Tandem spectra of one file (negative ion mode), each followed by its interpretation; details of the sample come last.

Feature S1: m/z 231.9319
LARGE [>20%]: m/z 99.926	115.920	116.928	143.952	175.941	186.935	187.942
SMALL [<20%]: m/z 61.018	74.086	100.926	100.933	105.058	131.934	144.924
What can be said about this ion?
Reads as inorganic or metal-containing ion. Estimated probability 0.80. It comes off at 13.1 min. CE 30.

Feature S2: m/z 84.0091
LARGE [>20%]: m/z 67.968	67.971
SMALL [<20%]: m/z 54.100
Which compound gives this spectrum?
Ion formula probably C3H2NO2-. Possibly formed in the source. Some main peaks are unassigned, so the spectrum may be mixed. It comes off at 13.2 min. CE 30.

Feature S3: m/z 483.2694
LARGE [>20%]: m/z 68.034	74.025 [C2H4NO2-]	87.056 [C3H7N2O-]	99.056 [C4H7N2O-]	141.067 [C6H9N2O2-]	173.056 [C6H9N2O4-]	225.050 [C7H10N2NaO5-]	255.233 [C16H31O2-]	385.274	415.282 [C21H39N2O6- loss of CHNaO2]	483.266 [C22H40N2NaO8- (precursor)]
SMALL [<20%]: m/z 68.038	80.010	120.029	129.067 [C5H9N2O2-]	152.996	262.852	340.978
What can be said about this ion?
Ion formula probably C22H40N2NaO8-. Another ion of the same compound would help confirm this. Estimated probability 0.69. It comes off at 13.2 min. CE 30.

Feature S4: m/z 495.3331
LARGE [>20%]: m/z 449.326 [C27H45O5- loss of CH2O2]	495.339
SMALL [<20%]: m/z 55.033	78.959	83.959	96.960	126.985	152.996	310.706	390.927	409.235	449.263	450.329
Which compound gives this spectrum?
Ion formula probably C28H47O7-. Class: Steroids and steroid derivatives. This scan alone may not settle the call. Estimated probability 0.81. It comes off at 13.2 min. CE 30.

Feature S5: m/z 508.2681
LARGE [>20%]: m/z 78.959 [O3P-]	152.996 [C3H6O5P-]	421.236 [C20H38O7P- loss of C3H5NO2]	508.268 [C23H43NO9P- (precursor)]
SMALL [<20%]: m/z 96.969	140.012	171.006 [C3H8O6P-]	422.240
What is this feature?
Probably LPS 17:1, C23H44NO9P, as [M-H]-. Estimated probability 0.87. It comes off at 13.2 min. CE 30.

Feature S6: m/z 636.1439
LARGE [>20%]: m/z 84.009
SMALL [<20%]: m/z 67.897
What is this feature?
Candidate ion formulas, none certain: C35H27NO9P- 0.45. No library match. It comes off at 13.2 min. CE 30.

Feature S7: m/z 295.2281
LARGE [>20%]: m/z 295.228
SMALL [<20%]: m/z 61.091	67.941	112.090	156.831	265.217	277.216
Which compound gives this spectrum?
Ion formula probably C18H31O3-. It comes off at 13.2 min. CE 30.

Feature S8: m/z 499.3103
LARGE [>20%]: m/z 499.309 [C27H47O6S- (precursor)]
SMALL [<20%]: m/z 61.988	96.960 [HO4S-]	97.952	220.263	282.272	394.425	460.880
Best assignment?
Ion formula probably C27H47O6S-. Estimated probability 0.63. It comes off at 13.2 min. CE 30.

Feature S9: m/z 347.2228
LARGE [>20%]: m/z 163.076 [C10H11O2- loss of C11H20O2]	347.223 [C21H31O4- (precursor)]
SMALL [<20%]: m/z 150.068 [C9H10O2-•]	164.080	183.139 [C11H19O2- loss of C10H12O2]	329.213	332.200
Which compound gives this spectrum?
Tentatively 7'-Carboxy-alpha-chromanol, Cc1c(C)c2c(c(C)c1O)CCC(C)(CCCC(C)CCC(=O)O)O2 (C21H32O4, [M-H]-). Class: Benzopyrans. Estimated probability 0.68. It comes off at 13.2 min. CE 30.
Ranked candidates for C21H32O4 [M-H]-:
- 7'-Carboxy-alpha-chromanol, Cc1c(C)c2c(c(C)c1O)CCC(C)(CCCC(C)CCC(=O)O)O2 (0.68)
- none of these (0.32)

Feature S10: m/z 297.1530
LARGE [>20%]: m/z 297.153 [C16H25O3S- (precursor)]
SMALL [<20%]: m/z 56.996	59.014 [C2H3O2-]	68.009	97.969	102.949	141.960	183.012 [C8H7O3S- loss of C8H18]	185.949	229.180	253.216
What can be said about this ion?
Likely formula C16H26O3S ([M-H]-, ion C16H25O3S-). Class: Benzene and substituted derivatives. This scan alone may not settle the call. Estimated probability 0.93. It comes off at 13.2 min. CE 30.
Ranked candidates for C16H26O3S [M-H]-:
- 4-decan-3-ylbenzenesulfonic acid, CCCCCCCC(CC)c1ccc(S(=O)(=O)O)cc1 (0.17)
- 4-decan-2-ylbenzenesulfonic acid, CCCCCCCCC(C)c1ccc(S(=O)(=O)O)cc1 (0.06)
- 4-decylbenzenesulfonic acid, CCCCCCCCCCc1ccc(S(=O)(=O)O)cc1 (0.04)
- 4-decan-5-ylbenzenesulfonic acid, CCCCCC(CCCC)c1ccc(S(=O)(=O)O)cc1 (0.04)
- C10-LAS, CCCCCCC(CCC)c1ccc(S(=O)(=O)O)cc1 (0.03)
- none of these (0.66)

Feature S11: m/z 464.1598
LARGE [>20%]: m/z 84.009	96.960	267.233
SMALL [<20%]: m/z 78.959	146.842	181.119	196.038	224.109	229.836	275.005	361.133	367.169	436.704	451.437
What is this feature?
Candidate ion formulas, none certain: C19H30NO10S- 0.36. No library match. It comes off at 13.2 min. CE 30.

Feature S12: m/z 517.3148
LARGE [>20%]: m/z 449.327 [C27H45O5- loss of CHNaO2]	471.309 [C27H44NaO5- loss of CH2O2]	517.315 [C28H46NaO7- (precursor)]
SMALL [<20%]: m/z 77.072	450.330	451.282	453.300
Annotation?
Ion formula probably C28H46NaO7-. Another ion of the same compound would help confirm this. Estimated probability 0.81. It comes off at 13.2 min. CE 30.

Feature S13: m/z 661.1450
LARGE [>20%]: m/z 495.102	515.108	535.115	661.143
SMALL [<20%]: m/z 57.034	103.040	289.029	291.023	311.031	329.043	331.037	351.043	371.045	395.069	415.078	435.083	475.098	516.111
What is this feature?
No formula scored well. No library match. It comes off at 13.3 min. CE 30.

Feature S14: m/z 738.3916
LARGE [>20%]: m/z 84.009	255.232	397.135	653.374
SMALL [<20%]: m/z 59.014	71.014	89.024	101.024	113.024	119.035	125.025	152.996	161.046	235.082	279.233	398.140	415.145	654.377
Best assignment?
No formula scored well. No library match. It comes off at 13.3 min. CE 30.

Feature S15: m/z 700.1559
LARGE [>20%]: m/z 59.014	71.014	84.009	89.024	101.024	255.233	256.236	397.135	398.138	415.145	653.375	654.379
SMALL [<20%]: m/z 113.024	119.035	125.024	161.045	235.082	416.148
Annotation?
No formula scored well. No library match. The spectrum may be mixed. It comes off at 13.3 min. CE 30.

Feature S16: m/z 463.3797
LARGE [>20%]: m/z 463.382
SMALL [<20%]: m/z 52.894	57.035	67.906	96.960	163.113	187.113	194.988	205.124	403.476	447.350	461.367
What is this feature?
No formula scored well. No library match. It comes off at 13.3 min. CE 30.

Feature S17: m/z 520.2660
LARGE [>20%]: m/z 255.233 [C16H31O2-]	452.278 [C21H43NO7P- loss of CHNaO2]
SMALL [<20%]: m/z 78.959 [O3P-]	140.012	196.038	214.049	256.236	453.283	520.264 [C22H44NNaO9P- (precursor)]
Best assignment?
Ion formula probably C22H44NNaO9P-. Another ion of the same compound would help confirm this. Estimated probability 0.51. It comes off at 13.3 min. CE 30.

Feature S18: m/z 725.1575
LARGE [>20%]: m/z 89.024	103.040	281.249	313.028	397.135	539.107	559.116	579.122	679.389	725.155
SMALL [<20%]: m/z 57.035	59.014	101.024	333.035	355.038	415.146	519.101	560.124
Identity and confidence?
Candidate ion formulas, none certain: C23H39N2O20P2- 0.22. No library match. It comes off at 13.3 min. CE 30.

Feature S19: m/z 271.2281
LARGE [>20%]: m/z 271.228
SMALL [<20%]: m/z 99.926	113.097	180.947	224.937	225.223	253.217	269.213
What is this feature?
Ion formula C16H31O3-; adduct and structure open. It comes off at 13.3 min. CE 30.

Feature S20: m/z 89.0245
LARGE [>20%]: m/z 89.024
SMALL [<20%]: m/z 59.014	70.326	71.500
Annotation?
Ion formula C3H5O3-; adduct and structure open. This scan alone may not settle the call. It comes off at 13.3 min. CE 30.

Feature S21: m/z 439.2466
LARGE [>20%]: m/z 78.959 [O3P-]	152.996 [C3H6O5P-]	421.099	439.246 [C20H40O8P- (precursor)]
SMALL [<20%]: m/z 67.944	96.969	117.004	171.006 [C3H8O6P-]	211.207 [C14H27O-]	227.033 [C6H12O7P-]	347.200 [C17H32O5P- loss of C3H8O3]	349.800	365.211	379.203	422.101
Annotation?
A weak lead: LPG O-14:1, C20H41O8P, [M-H]-. Estimated probability 0.67. It comes off at 13.4 min. CE 30.

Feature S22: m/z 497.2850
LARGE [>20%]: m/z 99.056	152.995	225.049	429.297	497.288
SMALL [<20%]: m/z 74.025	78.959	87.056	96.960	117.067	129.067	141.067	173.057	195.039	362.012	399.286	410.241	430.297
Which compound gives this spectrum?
No formula scored well. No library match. It comes off at 13.4 min. CE 30.

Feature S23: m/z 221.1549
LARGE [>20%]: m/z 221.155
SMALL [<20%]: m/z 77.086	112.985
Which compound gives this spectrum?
Ion formula probably C14H21O2-. This scan alone may not settle the call. It comes off at 13.4 min. CE 30.

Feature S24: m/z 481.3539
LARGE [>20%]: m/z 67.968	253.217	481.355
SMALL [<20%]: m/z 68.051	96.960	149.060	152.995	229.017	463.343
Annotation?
Ion formula probably C28H49O6-. This scan alone may not settle the call. It comes off at 13.4 min. CE 30.

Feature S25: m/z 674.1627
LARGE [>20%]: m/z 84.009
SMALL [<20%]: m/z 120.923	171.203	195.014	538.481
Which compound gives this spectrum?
Candidate ion formulas, none certain: C20H36NO24- 0.39. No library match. It comes off at 13.4 min. CE 30.

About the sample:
MS platform: Thermo Scientific Q Exactive Plus
